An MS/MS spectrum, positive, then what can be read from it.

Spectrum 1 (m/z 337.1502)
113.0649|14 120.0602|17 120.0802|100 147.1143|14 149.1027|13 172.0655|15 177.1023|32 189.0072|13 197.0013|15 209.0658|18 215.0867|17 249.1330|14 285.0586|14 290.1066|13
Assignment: Low-mass fragments fit 120.0802 C8H10N+. Often a marker: 120.0802 (phenylalanine immonium); isomers are possible. Eluted at 1.3 min.

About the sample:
Organism listed for the study: Pseudomonas aeruginosa group
Acquired on: maXis
Study design: Sputum samples from people with cystic fibrosis, healthy controls and a control group were grown in artificial media mimicking the CF lung at different pH values. The design tests how medium pH affects the metabolome of the resulting cultures. Raw sputum samples are also included.
Sample: health: cystic fibrosis; material: sputum (uncultured)
Dataset: WinCF pH Experiments
Repository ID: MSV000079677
